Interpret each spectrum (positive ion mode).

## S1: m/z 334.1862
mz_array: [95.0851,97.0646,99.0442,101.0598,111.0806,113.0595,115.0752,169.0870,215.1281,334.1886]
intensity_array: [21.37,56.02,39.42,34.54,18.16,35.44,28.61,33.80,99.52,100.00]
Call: Tentative composition C15H28NO7+. The call may need more than this one scan. Estimated probability 0.80. RT 891 s.
Peak formulas, by exact mass: 95.0851 C7H11+; 97.0646 C6H9O+; 99.0442 C5H7O2+; 101.0598 C5H9O2+; 111.0806 C7H11O+; 113.0595 C6H9O2+; 115.0752 C6H11O2+; 169.0870 C9H13O3+; 215.1281 C11H19O4+; 334.1886 C15H28NO7+ precursor

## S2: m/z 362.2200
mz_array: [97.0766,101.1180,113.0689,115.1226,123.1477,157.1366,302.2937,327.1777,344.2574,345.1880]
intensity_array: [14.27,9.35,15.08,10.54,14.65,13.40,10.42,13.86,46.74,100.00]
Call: Low-mass fragments fit 115.1226 C6H15N2+, 97.0766 C5H9N2+. No formula scored well. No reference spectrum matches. RT 944 s.

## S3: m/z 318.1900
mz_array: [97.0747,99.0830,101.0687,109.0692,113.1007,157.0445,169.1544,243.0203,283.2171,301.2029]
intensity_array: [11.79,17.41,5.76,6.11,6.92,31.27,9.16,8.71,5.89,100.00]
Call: Composition C15H28NO6+; not identified further. A better scan would help confirm this. Much of the strong signal is not assigned to this ion. RT 867 s.

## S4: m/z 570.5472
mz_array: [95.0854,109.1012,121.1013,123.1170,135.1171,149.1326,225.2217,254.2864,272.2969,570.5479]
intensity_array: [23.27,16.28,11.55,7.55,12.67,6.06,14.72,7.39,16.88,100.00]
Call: Low-mass fragments fit 149.1326 C11H17+, 135.1171 C10H15+, 123.1170 C9H15+, 121.1013 C9H13+, 109.1012 C8H13+, 95.0854 C7H11+. No formula scored well. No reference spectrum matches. RT 951 s.

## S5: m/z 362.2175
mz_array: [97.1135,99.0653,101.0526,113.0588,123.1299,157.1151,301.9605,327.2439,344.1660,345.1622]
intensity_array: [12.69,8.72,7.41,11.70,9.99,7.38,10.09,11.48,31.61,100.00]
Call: Composition C17H32NO7+; not identified further. A better scan would help confirm this. RT 918 s.

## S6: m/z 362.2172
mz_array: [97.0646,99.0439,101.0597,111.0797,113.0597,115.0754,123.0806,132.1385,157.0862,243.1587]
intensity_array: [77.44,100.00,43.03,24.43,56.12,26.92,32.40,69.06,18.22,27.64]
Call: Formula candidates: C17H32NO7+ (77% of fragment height). If C17H32NO7+: fragment formulas: 243.1587 C13H23O4+, 157.0862 C8H13O3+, 123.0806 C8H11O+, 115.0754 C6H11O2+, 113.0597 C6H9O2+, 111.0797 C7H11O+, 101.0597 C5H9O2+, 99.0439 C5H7O2+, 97.0646 C6H9O+. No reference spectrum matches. RT 892 s.

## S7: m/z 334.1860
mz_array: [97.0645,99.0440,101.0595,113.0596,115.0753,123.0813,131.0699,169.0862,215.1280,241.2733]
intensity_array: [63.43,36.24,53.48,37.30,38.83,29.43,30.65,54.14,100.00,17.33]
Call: Tentative composition C15H28NO7+. The call may need more than this one scan. Estimated probability 0.81. RT 910 s.
Peak formulas, by exact mass: 97.0645 C6H9O+; 99.0440 C5H7O2+; 101.0595 C5H9O2+; 113.0596 C6H9O2+; 115.0753 C6H11O2+; 123.0813 C8H11O+; 131.0699 C6H11O3+; 169.0862 C9H13O3+; 215.1280 C11H19O4+

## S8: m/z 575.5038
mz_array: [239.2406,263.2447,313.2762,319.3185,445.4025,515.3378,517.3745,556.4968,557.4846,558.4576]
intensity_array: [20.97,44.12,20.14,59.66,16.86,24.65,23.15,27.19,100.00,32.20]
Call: Tentative composition C37H67O4+. RT 920 s.

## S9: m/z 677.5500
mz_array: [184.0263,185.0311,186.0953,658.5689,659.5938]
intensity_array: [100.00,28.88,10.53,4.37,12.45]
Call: Likely inorganic or metal-containing ion. A better scan would help confirm this. Estimated probability 0.78. RT 955 s.

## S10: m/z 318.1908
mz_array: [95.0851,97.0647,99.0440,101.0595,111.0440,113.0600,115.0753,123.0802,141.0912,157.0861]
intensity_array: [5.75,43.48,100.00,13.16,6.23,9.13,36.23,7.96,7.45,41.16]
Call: Likely formula C15H24O6 ([M+NH4]+, ion C15H28NO6+). Estimated probability 0.87. RT 906 s.
Possible structures for C15H24O6 [M+NH4]+ (probability): 0.11 CC=COC1C(C2COC(C)(C)O2)OC2OC(C)(C)OC21; 0.89 something else
Peak formulas, by exact mass: 95.0851 C7H11+; 97.0647 C6H9O+; 99.0440 C5H7O2+; 101.0595 C5H9O2+; 111.0440 C6H7O2+; 113.0600 C6H9O2+; 115.0753 C6H11O2+; 123.0802 C8H11O+; 141.0912 C8H13O2+; 157.0861 C8H13O3+

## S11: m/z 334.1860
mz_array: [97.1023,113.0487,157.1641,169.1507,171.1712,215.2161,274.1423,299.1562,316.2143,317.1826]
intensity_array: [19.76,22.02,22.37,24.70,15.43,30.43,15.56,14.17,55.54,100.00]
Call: No formula scored well. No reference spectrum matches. RT 910 s.

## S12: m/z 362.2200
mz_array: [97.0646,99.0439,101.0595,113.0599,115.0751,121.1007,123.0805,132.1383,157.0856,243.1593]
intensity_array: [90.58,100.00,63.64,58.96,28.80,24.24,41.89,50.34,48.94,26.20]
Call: Low-mass fragments fit 132.1383 C7H18NO+, 123.0805 C8H11O+, 121.1007 C9H13+, 113.0599 C6H9O2+, 101.0595 C5H9O2+, 99.0439 C5H7O2+, 97.0646 C6H9O+. No formula scored well. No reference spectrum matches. RT 944 s.

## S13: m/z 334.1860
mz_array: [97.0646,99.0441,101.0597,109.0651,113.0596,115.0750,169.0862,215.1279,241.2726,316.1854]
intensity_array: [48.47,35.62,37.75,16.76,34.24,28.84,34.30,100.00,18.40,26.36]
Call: Tentative composition C15H28NO7+. A better scan would help confirm this. Estimated probability 0.76. RT 918 s.
Peak formulas, by exact mass: 97.0646 C6H9O+; 99.0441 C5H7O2+; 101.0597 C5H9O2+; 109.0651 C7H9O+; 113.0596 C6H9O2+; 115.0750 C6H11O2+; 169.0862 C9H13O3+; 215.1279 C11H19O4+

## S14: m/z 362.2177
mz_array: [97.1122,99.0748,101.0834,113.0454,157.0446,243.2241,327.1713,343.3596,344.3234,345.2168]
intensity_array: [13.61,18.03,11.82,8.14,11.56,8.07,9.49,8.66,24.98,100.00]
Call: Composition C17H32NO7+; not identified further. A better scan would help confirm this. RT 911 s.

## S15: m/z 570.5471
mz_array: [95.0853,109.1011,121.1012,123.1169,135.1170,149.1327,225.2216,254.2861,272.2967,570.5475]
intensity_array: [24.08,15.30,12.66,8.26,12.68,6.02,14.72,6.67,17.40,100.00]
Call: Low-mass fragments fit 149.1327 C11H17+, 135.1170 C10H15+, 123.1169 C9H15+, 121.1012 C9H13+, 109.1011 C8H13+, 95.0853 C7H11+. No formula scored well. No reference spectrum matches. RT 938 s.

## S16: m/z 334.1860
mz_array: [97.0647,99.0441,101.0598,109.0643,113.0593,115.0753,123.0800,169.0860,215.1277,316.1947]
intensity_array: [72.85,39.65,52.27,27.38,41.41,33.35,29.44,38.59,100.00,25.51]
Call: Tentative composition C15H28NO7+. The call may need more than this one scan. Estimated probability 0.79. RT 876 s.
Peak formulas, by exact mass: 97.0647 C6H9O+; 99.0441 C5H7O2+; 101.0598 C5H9O2+; 109.0643 C7H9O+; 113.0593 C6H9O2+; 115.0753 C6H11O2+; 123.0800 C8H11O+; 169.0860 C9H13O3+; 215.1277 C11H19O4+

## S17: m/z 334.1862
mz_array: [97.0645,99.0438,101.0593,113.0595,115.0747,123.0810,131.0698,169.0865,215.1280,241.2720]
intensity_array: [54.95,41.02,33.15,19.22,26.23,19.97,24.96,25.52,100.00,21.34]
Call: Tentative composition C15H28NO7+. The call may need more than this one scan. Estimated probability 0.79. RT 901 s.
Peak formulas, by exact mass: 97.0645 C6H9O+; 99.0438 C5H7O2+; 101.0593 C5H9O2+; 113.0595 C6H9O2+; 115.0747 C6H11O2+; 123.0810 C8H11O+; 131.0698 C6H11O3+; 169.0865 C9H13O3+; 215.1280 C11H19O4+

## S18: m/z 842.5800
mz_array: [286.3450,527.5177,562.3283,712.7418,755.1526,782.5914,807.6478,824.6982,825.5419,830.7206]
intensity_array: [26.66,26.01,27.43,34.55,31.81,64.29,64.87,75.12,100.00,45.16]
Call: Tentative composition C50H76N5O6+. This ion alone may not settle the call. RT 879 s.

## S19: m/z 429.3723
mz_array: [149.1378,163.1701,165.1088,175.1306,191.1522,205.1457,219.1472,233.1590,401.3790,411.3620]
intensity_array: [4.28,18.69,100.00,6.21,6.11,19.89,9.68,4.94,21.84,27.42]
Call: Tentative composition C29H49O2+. Much of the strong signal is not assigned to this ion. RT 957 s.

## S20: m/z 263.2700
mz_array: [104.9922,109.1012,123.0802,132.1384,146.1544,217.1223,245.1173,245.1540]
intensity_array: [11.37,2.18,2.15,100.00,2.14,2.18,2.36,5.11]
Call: Tentative composition C14H35N2O2+. Estimated probability 0.74. RT 865 s.
Peak formulas, by exact mass: 132.1384 C7H18NO+

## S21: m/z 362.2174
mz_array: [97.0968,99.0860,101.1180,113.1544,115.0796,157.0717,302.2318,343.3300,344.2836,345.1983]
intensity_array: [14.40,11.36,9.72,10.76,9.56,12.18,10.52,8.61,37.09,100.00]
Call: Composition C17H32NO7+; not identified further. A better scan would help confirm this. RT 903 s.

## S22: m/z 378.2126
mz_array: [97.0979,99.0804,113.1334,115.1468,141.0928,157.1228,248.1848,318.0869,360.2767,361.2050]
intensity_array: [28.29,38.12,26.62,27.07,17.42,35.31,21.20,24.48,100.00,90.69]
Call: Low-mass fragments fit 157.1228 C9H17O2+, 99.0804 C6H11O+. No formula scored well. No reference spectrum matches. RT 859 s.

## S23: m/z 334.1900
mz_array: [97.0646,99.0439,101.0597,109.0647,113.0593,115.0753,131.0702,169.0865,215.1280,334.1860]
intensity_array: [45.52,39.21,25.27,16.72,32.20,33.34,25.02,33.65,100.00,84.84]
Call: Low-mass fragments fit 169.0865 C9H13O3+, 131.0702 C6H11O3+, 115.0753 C6H11O2+, 109.0647 C7H9O+, 101.0597 C5H9O2+, 99.0439 C5H7O2+, 97.0646 C6H9O+. No formula scored well. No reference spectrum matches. RT 962 s.

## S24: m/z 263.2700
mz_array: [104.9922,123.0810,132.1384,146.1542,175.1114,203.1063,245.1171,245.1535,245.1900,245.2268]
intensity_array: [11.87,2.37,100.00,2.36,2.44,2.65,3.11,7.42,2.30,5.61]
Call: Tentative composition C14H35N2O2+. Estimated probability 0.74. RT 893 s.
Peak formulas, by exact mass: 132.1384 C7H18NO+

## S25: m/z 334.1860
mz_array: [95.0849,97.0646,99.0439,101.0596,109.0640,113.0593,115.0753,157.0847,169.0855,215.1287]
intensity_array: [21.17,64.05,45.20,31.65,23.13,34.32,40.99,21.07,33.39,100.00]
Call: Tentative composition C15H28NO7+. A better scan would help confirm this. Estimated probability 0.79. RT 927 s.
Peak formulas, by exact mass: 95.0849 C7H11+; 97.0646 C6H9O+; 99.0439 C5H7O2+; 101.0596 C5H9O2+; 109.0640 C7H9O+; 113.0593 C6H9O2+; 115.0753 C6H11O2+; 169.0855 C9H13O3+; 215.1287 C11H19O4+

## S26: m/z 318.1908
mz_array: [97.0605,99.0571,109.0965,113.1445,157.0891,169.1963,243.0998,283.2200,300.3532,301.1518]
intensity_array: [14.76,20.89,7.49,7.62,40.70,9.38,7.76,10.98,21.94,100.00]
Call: Composition C15H28NO6+; not identified further. A better scan would help confirm this. RT 907 s.

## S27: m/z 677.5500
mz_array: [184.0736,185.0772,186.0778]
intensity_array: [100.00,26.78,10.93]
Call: Likely inorganic or metal-containing ion. A better scan would help confirm this. Estimated probability 0.78. RT 954 s.

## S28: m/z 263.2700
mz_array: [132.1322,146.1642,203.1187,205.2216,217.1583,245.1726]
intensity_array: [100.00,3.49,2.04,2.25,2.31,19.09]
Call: Tentative composition C14H35N2O2+. A better scan would help confirm this. Much of the strong signal is not assigned to this ion. RT 866 s.

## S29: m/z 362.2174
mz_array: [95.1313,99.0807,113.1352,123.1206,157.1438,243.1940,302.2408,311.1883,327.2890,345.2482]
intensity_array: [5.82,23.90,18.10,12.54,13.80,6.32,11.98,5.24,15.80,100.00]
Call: Composition C17H32NO7+; not identified further. A better scan would help confirm this. RT 884 s.

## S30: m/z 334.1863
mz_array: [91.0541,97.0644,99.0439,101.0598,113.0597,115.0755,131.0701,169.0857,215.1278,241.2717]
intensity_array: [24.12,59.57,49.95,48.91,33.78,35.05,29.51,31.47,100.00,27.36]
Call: Tentative composition C15H28NO7+. The call may need more than this one scan. Estimated probability 0.78. RT 942 s.
Peak formulas, by exact mass: 91.0541 C7H7+; 97.0644 C6H9O+; 99.0439 C5H7O2+; 101.0598 C5H9O2+; 113.0597 C6H9O2+; 115.0755 C6H11O2+; 131.0701 C6H11O3+; 169.0857 C9H13O3+; 215.1278 C11H19O4+

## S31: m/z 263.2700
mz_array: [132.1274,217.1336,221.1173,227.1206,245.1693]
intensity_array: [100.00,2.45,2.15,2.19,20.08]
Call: Tentative composition C14H35N2O2+. A better scan would help confirm this. Much of the strong signal is not assigned to this ion. RT 950 s.

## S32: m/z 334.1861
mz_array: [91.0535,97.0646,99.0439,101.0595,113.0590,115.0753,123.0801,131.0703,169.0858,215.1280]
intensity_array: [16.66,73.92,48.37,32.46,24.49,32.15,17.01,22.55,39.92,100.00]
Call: Tentative composition C15H28NO7+. The call may need more than this one scan. Estimated probability 0.80. RT 861 s.
Peak formulas, by exact mass: 91.0535 C7H7+; 97.0646 C6H9O+; 99.0439 C5H7O2+; 101.0595 C5H9O2+; 113.0590 C6H9O2+; 115.0753 C6H11O2+; 123.0801 C8H11O+; 131.0703 C6H11O3+; 169.0858 C9H13O3+; 215.1280 C11H19O4+

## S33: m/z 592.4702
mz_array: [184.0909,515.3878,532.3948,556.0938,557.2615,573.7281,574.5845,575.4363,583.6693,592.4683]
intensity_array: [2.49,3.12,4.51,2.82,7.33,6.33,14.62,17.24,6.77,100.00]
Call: Composition C32H67NO6P+; not identified further. A better scan would help confirm this. RT 883 s.

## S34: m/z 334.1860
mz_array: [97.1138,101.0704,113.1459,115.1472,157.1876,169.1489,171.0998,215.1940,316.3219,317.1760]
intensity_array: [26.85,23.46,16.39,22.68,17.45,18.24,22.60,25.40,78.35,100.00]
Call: Tentative composition C15H28NO7+. A better scan would help confirm this. RT 919 s.

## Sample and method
Sample origin: Homo sapiens
Instrument: LTQ Velos ETD
Method: LC-MS/MS lipidomics, positive mode
Material: blood plasma
Dataset: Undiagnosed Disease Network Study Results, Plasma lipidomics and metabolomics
